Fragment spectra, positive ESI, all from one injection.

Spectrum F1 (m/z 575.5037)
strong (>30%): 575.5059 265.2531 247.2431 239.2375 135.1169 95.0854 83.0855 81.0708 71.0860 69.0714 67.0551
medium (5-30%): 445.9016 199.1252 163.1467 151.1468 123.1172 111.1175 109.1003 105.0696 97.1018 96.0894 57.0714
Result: C37H67O4+; most likely C37H68O5 as [M+H-H2O]+. No structure assigned. Likely class: Glycerolipids. Eluted at 25.9 min.
Peak assignments: 67.0551 C5H7+; 71.0860 C5H11+; 81.0708 C6H9+; 83.0855 C6H11+; 95.0854 C7H11+; 97.1018 C7H13+; 105.0696 C8H9+; 109.1003 C8H13+; 111.1175 C8H15+; 123.1172 C9H15+; 135.1169 C10H15+; 239.2375 C16H31O+; 265.2531 C18H33O+; 575.5059 C37H67O4+ precursor

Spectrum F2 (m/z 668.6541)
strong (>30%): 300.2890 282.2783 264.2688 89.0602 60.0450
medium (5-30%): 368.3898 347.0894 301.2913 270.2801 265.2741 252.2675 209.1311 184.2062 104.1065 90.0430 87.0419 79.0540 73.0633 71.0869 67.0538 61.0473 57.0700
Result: C42H86NO4+; most likely C42H85NO4 as [M+H]+. No structure assigned. Likely class: Sphingolipids. Eluted at 25.9 min.
Peak assignments: 57.0700 C4H9+; 60.0450 C2H6NO+; 67.0538 C5H7+; 79.0540 C6H7+; 104.1065 C5H14NO+; 184.2062 C12H26N+; 264.2688 C18H34N+; 270.2801 C17H36NO+; 282.2783 C18H36NO+; 300.2890 C18H38NO2+; 368.3898 C24H50NO+

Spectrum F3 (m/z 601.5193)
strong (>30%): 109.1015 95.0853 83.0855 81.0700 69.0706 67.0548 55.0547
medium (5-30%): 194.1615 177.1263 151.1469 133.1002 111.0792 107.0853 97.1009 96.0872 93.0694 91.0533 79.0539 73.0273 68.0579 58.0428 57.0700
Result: C39H69O4+; most likely C39H70O5 as [M+H-H2O]+. No structure assigned. Likely class: Glycerolipids. Eluted at 25.9 min.
Peak assignments: 55.0547 C4H7+; 57.0700 C4H9+; 67.0548 C5H7+; 69.0706 C5H9+; 79.0539 C6H7+; 81.0700 C6H9+; 83.0855 C6H11+; 91.0533 C7H7+; 93.0694 C7H9+; 95.0853 C7H11+; 97.1009 C7H13+; 107.0853 C8H11+; 109.1015 C8H13+; 133.1002 C10H13+

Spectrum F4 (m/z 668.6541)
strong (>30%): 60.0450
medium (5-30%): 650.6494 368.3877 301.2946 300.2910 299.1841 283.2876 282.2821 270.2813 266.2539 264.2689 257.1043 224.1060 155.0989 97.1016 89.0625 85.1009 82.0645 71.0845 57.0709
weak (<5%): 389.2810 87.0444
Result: C42H86NO4+; most likely C42H85NO4 as [M+H]+. No structure assigned. Likely class: Sphingolipids. Eluted at 25.9 min.
Peak assignments: 57.0709 C4H9+; 60.0450 C2H6NO+; 82.0645 C5H8N+; 85.1009 C6H13+; 87.0444 C4H7O2+; 97.1016 C7H13+; 264.2689 C18H34N+; 368.3877 C24H50NO+

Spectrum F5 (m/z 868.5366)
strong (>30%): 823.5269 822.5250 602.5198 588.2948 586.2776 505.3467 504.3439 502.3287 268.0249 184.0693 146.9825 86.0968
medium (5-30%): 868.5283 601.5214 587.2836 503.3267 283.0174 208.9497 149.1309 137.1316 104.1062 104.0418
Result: Low-mass fragments fit 86.0968 C5H12N+. Possible markers: 86.0968 (leucine or isoleucine immonium). No confident formula. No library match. Eluted at 26.0 min.

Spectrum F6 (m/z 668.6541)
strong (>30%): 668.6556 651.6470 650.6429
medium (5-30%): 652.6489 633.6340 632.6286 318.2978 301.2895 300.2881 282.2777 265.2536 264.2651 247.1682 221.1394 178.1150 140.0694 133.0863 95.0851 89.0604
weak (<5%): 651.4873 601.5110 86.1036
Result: Ion formula probably C42H86NO4+. A better scan would help confirm this. Eluted at 25.9 min.

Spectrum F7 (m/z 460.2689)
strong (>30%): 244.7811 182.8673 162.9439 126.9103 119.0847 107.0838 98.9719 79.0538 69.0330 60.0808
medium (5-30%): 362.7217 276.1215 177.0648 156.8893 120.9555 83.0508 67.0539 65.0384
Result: Ion formula probably C26H38NO6+. A better scan would help confirm this. Much of the strong signal is not assigned to this ion. Eluted at 26.0 min.

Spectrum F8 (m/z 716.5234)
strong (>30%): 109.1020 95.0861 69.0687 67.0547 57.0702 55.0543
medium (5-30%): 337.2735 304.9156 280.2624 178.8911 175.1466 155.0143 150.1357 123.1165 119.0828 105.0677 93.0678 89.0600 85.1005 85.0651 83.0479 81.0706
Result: Ion formula probably C39H75NO8P+. Likely class: Glycerophospholipids. Eluted at 26.0 min.
Peak assignments: 55.0543 C4H7+; 57.0702 C4H9+; 67.0547 C5H7+; 81.0706 C6H9+; 85.0651 C5H9O+; 85.1005 C6H13+; 95.0861 C7H11+; 109.1020 C8H13+; 123.1165 C9H15+; 337.2735 C21H37O3+

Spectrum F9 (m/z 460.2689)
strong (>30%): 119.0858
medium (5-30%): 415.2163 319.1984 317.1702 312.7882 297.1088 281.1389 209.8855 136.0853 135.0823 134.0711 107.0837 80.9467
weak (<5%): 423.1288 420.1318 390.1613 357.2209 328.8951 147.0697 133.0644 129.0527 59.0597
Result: Ion formula probably C26H38NO6+. A better scan would help confirm this. Eluted at 25.9 min.
Peak assignments: 119.0858 C9H11+; 281.1389 C15H21O5+

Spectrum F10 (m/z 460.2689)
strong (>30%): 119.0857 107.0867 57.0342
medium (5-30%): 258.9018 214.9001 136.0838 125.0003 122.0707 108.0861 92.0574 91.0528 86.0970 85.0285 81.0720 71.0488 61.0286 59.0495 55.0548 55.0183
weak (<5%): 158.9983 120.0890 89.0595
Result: Ion formula probably C26H38NO6+. A better scan would help confirm this. Eluted at 25.9 min.
Peak assignments: 55.0183 C3H3O+; 55.0548 C4H7+; 57.0342 C3H5O+; 59.0495 C3H7O+; 61.0286 C2H5O2+; 71.0488 C4H7O+; 85.0285 C4H5O2+; 86.0970 C5H12N+; 119.0857 C9H11+

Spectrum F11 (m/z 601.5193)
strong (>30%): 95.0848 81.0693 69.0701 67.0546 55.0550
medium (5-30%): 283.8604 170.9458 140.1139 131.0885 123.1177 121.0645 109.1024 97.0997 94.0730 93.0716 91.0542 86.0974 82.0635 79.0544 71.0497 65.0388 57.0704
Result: Low-mass fragments fit 121.0645 C8H9O+, 91.0542 C7H7+, 79.0544 C6H7+, 71.0497 C4H7O+, 69.0701 C5H9+, 67.0546 C5H7+, 65.0388 C5H5+, 57.0704 C4H9+. No confident formula. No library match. Eluted at 25.9 min.

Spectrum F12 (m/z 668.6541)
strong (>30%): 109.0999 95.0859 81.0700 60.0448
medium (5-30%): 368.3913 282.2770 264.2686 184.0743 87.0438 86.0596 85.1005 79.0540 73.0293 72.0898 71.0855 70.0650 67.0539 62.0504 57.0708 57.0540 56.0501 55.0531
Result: Tentatively the lipid Cer 42:0;O3 (C42H85NO4, [M+H]+). A better scan would help confirm this. Eluted at 25.9 min.
Peak assignments: 56.0501 C3H6N+; 57.0708 C4H9+; 60.0448 C2H6NO+; 67.0539 C5H7+; 70.0650 C4H8N+; 71.0855 C5H11+; 73.0293 C3H5O2+; 79.0540 C6H7+; 81.0700 C6H9+; 85.1005 C6H13+; 86.0596 C4H8NO+; 87.0438 C4H7O2+; 95.0859 C7H11+; 264.2686 C18H34N+

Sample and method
Sample origin: Tolypocladium inflatum
MS platform: 6545 Q-TOF LC/MS
Preparation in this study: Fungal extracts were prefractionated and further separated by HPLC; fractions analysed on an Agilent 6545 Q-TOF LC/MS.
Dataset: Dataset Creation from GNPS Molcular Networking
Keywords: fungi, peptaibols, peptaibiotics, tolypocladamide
